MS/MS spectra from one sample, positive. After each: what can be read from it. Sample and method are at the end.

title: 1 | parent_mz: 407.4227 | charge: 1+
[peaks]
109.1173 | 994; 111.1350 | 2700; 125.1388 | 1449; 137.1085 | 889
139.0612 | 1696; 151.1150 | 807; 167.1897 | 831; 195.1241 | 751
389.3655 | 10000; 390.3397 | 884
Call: Composition C28H55O+; not identified further. A better scan would help confirm this. Some main peaks are unassigned, so the spectrum may be mixed. RT 3833 s.

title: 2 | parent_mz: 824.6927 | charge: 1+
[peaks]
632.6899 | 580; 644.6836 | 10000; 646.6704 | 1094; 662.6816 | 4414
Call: Lipid HexCer 43:2;O2 (C49H93NO8, [M+H]+); chains and positions are not fixed. A better scan would help confirm this. RT 3823 s.
Assigned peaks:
m/z 662.6816 C44H88NO2+

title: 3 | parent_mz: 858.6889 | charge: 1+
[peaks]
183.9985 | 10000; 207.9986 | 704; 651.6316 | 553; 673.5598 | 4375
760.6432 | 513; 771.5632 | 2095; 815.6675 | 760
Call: Best ion formula, uncertain: C49H97NO8P+. A better scan would help confirm this. RT 3825 s.

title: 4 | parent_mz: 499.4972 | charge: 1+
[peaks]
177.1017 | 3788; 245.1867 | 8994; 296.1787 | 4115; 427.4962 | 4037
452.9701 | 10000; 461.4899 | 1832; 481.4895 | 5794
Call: Best ion formula, uncertain: C32H65O3+. The selected precursor is its M+2 isotope peak. RT 3826 s.

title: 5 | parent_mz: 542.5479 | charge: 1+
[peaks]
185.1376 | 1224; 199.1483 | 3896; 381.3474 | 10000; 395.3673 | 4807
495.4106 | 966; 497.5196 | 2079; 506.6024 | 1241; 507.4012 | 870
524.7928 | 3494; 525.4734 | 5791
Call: Best ion formula, uncertain: C34H72NO3+. Some main peaks are unassigned, so the spectrum may be mixed. RT 3823 s.

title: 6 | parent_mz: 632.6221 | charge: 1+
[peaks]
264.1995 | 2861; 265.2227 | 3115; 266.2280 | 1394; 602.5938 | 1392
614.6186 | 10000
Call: Best ion formula, uncertain: C42H80NO2+. The selected precursor is its M+2 isotope peak. RT 3828 s.

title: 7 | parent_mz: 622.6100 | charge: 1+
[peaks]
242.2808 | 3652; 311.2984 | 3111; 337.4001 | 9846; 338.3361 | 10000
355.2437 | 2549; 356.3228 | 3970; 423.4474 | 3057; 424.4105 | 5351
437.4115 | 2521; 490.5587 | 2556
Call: Best ion formula, uncertain: C40H80NO3+. Some main peaks are unassigned, so the spectrum may be mixed. RT 3824 s.

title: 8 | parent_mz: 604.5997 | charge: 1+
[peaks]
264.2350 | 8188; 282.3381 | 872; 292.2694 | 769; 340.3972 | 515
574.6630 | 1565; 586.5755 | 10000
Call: Composition C40H78NO2+; not identified further. A better scan would help confirm this. Some main peaks are unassigned, so the spectrum may be mixed. RT 3824 s.

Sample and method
Species: Mus musculus
MS platform: LTQ Orbitrap Velos
Sample: treatment: mock (PBS); extract: MPLEx chloroform/methanol, lipid phase; strain: C57BL/6J; material: brain cortex; time: 6 days; method: LC-MS/MS lipidomics, positive mode, C18 150 mm
Study: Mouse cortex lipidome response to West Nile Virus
